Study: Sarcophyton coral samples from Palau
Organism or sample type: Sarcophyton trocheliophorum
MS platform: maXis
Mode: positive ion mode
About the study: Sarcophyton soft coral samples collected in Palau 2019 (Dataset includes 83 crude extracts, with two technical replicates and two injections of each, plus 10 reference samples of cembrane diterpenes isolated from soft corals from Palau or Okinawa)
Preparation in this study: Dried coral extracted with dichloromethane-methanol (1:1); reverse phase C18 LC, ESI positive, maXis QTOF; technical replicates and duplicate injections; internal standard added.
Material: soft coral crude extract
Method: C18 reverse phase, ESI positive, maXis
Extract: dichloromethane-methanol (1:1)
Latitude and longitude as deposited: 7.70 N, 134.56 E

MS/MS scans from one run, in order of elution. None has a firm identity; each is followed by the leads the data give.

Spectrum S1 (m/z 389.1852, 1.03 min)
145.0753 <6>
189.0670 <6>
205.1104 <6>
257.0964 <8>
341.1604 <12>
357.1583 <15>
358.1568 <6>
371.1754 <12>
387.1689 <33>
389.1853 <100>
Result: Neutral losses: CH4O to 357.1583.

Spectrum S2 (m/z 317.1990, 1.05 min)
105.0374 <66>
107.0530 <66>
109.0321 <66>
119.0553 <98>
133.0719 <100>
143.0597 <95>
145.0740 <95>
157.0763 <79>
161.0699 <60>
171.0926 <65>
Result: Low-mass fragments fit 157.0763 C10H9N2+.

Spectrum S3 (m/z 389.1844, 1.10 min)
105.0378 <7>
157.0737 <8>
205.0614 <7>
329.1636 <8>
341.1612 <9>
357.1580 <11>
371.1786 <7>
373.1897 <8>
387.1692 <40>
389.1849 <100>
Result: Ranked ion formulas (unconfirmed): C22H26N2NaO3+, score 0.12. Neutral losses: CH4O to 357.1580, C2H4O2 to 329.1636.

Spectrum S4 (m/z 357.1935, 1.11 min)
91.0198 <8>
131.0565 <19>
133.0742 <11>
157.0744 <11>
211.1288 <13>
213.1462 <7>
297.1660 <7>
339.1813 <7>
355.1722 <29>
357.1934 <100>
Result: Neutral losses: H2O to 339.1813.

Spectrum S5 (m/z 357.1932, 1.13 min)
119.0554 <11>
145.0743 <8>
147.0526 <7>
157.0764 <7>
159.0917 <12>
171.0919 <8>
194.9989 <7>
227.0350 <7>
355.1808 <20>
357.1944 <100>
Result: Low-mass fragments fit 171.0919 C11H11N2+, 157.0764 C10H9N2+.

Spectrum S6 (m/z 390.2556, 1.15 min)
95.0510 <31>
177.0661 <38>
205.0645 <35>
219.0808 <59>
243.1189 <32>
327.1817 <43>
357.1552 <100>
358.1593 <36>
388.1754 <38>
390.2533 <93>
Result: No confident match or formula.

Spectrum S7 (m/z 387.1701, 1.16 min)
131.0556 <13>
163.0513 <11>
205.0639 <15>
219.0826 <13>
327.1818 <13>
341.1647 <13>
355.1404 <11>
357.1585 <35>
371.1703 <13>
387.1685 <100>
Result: Neutral losses: CH2O to 357.1585, CH2O2 to 341.1647.

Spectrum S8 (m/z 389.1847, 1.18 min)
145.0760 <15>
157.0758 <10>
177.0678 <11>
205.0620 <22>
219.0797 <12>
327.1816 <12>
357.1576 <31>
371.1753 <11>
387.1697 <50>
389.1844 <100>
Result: Neutral losses: CH4O to 357.1576. Low-mass fragments fit 157.0758 C10H9N2+, 145.0760 C9H9N2+.

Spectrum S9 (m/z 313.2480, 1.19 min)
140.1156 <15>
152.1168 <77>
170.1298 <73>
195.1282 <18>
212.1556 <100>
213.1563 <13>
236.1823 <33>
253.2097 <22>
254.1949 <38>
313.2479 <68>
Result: No annotation.

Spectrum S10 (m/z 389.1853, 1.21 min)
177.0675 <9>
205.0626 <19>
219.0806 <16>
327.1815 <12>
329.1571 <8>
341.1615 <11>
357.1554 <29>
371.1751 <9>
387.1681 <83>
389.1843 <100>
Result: Neutral losses: H2O to 371.1751.

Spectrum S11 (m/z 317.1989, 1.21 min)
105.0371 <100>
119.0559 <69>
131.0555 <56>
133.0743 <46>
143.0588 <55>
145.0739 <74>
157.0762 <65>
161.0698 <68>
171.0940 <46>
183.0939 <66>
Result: Low-mass fragments fit 157.0762 C10H9N2+.

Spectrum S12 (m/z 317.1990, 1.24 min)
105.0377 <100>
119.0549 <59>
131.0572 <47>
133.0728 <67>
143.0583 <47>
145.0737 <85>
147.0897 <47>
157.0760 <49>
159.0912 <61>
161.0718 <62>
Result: Low-mass fragments fit 157.0760 C10H9N2+.

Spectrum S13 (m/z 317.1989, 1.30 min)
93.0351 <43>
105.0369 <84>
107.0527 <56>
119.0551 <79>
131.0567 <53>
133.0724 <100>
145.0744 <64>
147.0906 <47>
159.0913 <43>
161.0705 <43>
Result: Not annotated.

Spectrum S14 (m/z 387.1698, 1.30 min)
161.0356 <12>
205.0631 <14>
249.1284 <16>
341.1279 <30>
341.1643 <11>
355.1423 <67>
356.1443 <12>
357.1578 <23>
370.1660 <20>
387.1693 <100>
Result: Neutral losses: CH2O to 357.1578, CH4O to 355.1423, CH2O2 to 341.1643, C2H6O to 341.1279.

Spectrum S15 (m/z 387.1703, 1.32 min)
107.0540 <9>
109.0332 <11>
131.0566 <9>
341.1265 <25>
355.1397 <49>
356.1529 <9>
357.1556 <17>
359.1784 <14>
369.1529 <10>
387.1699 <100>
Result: Neutral losses: C2H6O to 341.1265.

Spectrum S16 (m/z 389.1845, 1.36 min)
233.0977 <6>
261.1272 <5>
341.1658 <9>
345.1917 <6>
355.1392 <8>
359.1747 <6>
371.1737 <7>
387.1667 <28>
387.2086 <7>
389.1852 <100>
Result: Neutral losses: H2O to 371.1737.

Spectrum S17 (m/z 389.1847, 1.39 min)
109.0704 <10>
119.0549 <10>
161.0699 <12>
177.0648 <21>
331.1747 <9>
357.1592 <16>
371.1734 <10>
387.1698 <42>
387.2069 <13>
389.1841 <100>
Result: Neutral losses: H2O to 371.1734.

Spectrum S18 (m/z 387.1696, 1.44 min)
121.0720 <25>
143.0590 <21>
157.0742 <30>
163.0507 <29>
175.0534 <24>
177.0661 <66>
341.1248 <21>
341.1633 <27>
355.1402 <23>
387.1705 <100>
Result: Neutral losses: CH2O2 to 341.1633.

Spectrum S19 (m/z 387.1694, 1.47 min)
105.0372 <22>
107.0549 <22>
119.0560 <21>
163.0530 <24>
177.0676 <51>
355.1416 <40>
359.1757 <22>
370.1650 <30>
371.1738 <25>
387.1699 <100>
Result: Neutral losses: CH4O to 355.1416.

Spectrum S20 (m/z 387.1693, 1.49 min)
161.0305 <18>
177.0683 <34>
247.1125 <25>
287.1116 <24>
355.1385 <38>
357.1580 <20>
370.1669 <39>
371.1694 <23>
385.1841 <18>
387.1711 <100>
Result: Neutral losses: CH2O to 357.1580.

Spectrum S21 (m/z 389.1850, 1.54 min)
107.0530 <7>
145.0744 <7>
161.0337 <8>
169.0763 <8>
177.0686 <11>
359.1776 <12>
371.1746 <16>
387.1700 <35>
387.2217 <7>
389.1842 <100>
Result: Best ion formula, uncertain: C24H25N2O3+. A better scan would help confirm this.

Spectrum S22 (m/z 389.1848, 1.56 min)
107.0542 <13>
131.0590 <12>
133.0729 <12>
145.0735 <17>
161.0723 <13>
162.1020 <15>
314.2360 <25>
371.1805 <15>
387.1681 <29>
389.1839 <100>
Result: Low-mass fragments fit 162.1020 C9H12N3+.

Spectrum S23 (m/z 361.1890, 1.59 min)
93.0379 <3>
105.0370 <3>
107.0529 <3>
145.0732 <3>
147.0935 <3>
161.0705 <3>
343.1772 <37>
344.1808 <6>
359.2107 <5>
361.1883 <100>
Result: Best ion formula, uncertain: C21H26N2NaO2+. (p = 0.51)

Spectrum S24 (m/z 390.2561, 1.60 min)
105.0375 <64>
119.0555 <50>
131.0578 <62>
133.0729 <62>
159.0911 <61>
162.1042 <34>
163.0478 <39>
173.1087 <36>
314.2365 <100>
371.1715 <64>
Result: Not annotated.

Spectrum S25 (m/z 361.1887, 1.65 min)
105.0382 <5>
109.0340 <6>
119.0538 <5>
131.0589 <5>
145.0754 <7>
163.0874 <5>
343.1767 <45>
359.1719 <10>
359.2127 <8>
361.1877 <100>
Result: Best ion formula, uncertain: C21H26N2NaO2+.

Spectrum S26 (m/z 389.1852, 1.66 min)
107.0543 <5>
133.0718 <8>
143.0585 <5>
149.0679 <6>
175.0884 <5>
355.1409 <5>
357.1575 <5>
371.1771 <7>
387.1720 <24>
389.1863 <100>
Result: Neutral losses: CH4O to 357.1575.

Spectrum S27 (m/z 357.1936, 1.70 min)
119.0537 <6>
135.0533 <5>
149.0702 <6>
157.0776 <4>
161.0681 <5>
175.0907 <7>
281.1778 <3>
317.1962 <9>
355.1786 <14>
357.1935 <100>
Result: Not annotated.

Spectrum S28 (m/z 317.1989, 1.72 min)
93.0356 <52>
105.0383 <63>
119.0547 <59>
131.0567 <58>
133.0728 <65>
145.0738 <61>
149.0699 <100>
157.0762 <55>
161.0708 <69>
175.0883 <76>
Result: Low-mass fragments fit 157.0762 C10H9N2+.

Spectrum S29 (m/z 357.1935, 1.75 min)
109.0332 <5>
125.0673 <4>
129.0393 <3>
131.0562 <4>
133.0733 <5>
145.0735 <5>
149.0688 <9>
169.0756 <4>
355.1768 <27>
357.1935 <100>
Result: No confident match or formula.

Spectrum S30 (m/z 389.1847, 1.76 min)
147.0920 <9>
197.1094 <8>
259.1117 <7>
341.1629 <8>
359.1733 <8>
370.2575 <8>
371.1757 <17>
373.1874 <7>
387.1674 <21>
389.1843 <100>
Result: Neutral losses: CH2O to 359.1733. Low-mass fragments fit 147.0920 C9H11N2+.
